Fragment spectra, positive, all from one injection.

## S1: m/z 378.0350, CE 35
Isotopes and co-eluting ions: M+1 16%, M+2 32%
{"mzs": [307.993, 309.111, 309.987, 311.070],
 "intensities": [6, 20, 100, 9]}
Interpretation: Reads as inorganic or metal-containing ion. A better scan would help confirm this. tR 47.3 min.

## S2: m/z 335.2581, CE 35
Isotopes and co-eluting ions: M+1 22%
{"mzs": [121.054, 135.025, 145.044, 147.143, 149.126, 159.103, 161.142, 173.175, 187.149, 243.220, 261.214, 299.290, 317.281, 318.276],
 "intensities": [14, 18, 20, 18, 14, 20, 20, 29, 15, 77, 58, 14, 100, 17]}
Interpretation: Best ion formula, uncertain: C21H35O3+. A better scan would help confirm this. Some main peaks are unassigned, so the spectrum may be mixed. tR 47.3 min.

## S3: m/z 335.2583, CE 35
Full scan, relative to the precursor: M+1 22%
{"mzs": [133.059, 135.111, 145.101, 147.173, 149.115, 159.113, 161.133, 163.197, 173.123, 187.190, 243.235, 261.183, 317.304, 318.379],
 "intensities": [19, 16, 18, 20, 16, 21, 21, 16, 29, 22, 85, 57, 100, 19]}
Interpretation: Best ion formula, uncertain: C21H35O3+. A better scan would help confirm this. Some main peaks are unassigned, so the spectrum may be mixed. tR 47.1 min.

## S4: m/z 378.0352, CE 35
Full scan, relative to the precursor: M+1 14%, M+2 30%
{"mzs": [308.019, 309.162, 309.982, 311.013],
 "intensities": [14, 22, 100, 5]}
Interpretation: Reads as inorganic or metal-containing ion. tR 47.3 min.

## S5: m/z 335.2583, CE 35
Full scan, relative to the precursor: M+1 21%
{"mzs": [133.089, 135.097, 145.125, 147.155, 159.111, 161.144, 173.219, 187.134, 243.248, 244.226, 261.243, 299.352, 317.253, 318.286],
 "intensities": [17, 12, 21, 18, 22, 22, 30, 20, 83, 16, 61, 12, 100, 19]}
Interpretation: Best ion formula, uncertain: C21H35O3+. A better scan would help confirm this. Some main peaks are unassigned, so the spectrum may be mixed. tR 47.2 min.

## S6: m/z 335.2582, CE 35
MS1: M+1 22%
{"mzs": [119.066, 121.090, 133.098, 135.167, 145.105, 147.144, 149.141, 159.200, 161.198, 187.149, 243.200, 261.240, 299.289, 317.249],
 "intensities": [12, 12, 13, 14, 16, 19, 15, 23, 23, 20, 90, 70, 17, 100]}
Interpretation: Best ion formula, uncertain: C21H35O3+. Some main peaks are unassigned, so the spectrum may be mixed. tR 47.5 min.

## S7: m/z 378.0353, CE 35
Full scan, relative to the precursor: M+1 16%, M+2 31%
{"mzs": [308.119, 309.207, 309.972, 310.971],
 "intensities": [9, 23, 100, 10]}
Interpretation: Reads as inorganic or metal-containing ion. A better scan would help confirm this. tR 46.9 min.

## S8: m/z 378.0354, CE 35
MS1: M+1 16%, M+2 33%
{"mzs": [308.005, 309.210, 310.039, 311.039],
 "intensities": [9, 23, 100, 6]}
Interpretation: Reads as inorganic or metal-containing ion. A better scan would help confirm this. tR 47.1 min.

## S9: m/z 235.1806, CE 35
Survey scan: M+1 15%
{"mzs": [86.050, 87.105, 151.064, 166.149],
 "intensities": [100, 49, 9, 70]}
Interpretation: Best ion formula, uncertain: C14H23N2O+. Some main peaks are unassigned, so the spectrum may be mixed. tR 47.4 min.

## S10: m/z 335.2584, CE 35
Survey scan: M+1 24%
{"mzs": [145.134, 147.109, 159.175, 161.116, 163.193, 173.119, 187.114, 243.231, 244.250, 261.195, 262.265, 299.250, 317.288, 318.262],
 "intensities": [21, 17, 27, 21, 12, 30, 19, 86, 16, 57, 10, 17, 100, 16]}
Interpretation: Best ion formula, uncertain: C21H35O3+. A better scan would help confirm this. Some main peaks are unassigned, so the spectrum may be mixed. tR 47.2 min.

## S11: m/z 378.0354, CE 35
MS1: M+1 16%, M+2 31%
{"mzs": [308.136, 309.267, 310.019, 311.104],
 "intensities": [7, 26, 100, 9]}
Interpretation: Reads as inorganic or metal-containing ion. A better scan would help confirm this. tR 47.1 min.

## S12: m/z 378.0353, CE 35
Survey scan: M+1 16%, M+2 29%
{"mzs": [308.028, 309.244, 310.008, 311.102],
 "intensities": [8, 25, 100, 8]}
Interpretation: Reads as inorganic or metal-containing ion. A better scan would help confirm this. tR 47.2 min.

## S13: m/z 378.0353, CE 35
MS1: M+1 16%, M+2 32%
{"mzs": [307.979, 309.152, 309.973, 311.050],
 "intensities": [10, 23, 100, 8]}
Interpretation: Reads as inorganic or metal-containing ion. A better scan would help confirm this. tR 47.4 min.

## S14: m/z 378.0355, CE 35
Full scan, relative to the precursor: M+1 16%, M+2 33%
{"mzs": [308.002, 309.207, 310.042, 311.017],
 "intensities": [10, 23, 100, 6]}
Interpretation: Reads as inorganic or metal-containing ion. A better scan would help confirm this. tR 47.0 min.

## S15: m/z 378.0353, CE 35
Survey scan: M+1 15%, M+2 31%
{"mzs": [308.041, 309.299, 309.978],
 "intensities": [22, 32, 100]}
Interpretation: Reads as inorganic or metal-containing ion. A better scan would help confirm this. tR 47.1 min.

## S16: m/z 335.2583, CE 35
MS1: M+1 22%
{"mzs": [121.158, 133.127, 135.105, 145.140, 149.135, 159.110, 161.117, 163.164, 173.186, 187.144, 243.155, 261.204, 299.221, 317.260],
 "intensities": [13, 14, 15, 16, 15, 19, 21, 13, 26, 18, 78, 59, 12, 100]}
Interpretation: Best ion formula, uncertain: C21H35O3+. A better scan would help confirm this. Some main peaks are unassigned, so the spectrum may be mixed. tR 47.0 min.

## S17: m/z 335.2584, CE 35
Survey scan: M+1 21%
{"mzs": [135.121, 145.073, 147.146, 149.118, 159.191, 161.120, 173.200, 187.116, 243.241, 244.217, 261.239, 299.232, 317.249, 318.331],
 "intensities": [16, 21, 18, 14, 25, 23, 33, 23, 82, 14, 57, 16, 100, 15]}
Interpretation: Best ion formula, uncertain: C21H35O3+. Some main peaks are unassigned, so the spectrum may be mixed. tR 47.2 min.

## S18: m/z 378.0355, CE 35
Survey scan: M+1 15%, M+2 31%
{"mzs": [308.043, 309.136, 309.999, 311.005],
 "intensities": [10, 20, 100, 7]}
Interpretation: Reads as inorganic or metal-containing ion. A better scan would help confirm this. tR 47.1 min.

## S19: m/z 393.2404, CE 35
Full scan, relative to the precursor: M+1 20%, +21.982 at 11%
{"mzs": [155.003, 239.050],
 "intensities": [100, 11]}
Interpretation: Best ion formula, uncertain: C19H38O6P+. A better scan would help confirm this. Some main peaks are unassigned, so the spectrum may be mixed. tR 46.9 min.

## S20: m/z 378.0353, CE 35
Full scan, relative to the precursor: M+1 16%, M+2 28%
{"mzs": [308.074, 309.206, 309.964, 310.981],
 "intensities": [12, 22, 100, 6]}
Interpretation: Reads as inorganic or metal-containing ion. tR 47.2 min.

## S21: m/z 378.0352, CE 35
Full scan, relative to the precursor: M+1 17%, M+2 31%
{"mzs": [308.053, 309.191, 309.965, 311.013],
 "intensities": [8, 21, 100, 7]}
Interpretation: Reads as inorganic or metal-containing ion. A better scan would help confirm this. tR 47.3 min.

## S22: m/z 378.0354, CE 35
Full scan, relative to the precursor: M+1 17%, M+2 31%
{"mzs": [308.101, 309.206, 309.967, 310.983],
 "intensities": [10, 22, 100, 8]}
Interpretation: Reads as inorganic or metal-containing ion. tR 47.2 min.

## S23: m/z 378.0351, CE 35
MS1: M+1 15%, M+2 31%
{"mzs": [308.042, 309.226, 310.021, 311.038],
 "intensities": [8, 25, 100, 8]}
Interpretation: Reads as inorganic or metal-containing ion. A better scan would help confirm this. tR 47.4 min.

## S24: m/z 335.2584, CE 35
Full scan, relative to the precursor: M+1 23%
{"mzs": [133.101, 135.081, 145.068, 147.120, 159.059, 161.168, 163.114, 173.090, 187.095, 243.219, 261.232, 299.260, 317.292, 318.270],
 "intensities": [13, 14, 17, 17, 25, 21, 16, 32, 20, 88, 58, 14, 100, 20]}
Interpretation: Best ion formula, uncertain: C21H35O3+. A better scan would help confirm this. Some main peaks are unassigned, so the spectrum may be mixed. tR 47.1 min.

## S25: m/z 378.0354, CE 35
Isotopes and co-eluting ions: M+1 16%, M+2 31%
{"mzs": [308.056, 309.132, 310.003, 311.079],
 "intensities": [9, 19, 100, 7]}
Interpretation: Reads as inorganic or metal-containing ion. A better scan would help confirm this. tR 47.0 min.

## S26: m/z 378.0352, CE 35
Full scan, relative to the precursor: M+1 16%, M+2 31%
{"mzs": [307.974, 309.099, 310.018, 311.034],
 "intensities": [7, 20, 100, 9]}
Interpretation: Reads as inorganic or metal-containing ion. A better scan would help confirm this. tR 47.5 min.

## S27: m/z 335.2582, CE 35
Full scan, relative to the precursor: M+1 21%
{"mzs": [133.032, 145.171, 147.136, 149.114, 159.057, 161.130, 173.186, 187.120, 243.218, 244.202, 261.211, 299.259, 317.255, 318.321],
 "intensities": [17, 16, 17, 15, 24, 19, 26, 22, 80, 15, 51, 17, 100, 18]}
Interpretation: Best ion formula, uncertain: C21H35O3+. A better scan would help confirm this. Some main peaks are unassigned, so the spectrum may be mixed. tR 47.4 min.

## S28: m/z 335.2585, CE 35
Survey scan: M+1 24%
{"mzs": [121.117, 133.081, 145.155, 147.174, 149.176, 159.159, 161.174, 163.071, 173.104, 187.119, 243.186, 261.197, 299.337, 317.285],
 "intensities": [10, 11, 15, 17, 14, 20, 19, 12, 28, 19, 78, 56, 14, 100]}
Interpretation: Best ion formula, uncertain: C21H35O3+. A better scan would help confirm this. Some main peaks are unassigned, so the spectrum may be mixed. tR 47.1 min.

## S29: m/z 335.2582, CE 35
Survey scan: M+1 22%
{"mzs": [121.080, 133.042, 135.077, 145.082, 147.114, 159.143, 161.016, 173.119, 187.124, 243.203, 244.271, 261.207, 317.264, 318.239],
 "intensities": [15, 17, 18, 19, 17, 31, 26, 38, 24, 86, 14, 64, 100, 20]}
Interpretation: Best ion formula, uncertain: C21H35O3+. A better scan would help confirm this. Some main peaks are unassigned, so the spectrum may be mixed. tR 47.3 min.

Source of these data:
Listed for the study as a whole: Jatropha curcas, blank sample
Mass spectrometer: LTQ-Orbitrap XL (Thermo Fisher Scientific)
Run details: organism: Jatropha curcas; dev stage: stage 2; isolate: KDRI2022_SE15_JC0002
Dataset: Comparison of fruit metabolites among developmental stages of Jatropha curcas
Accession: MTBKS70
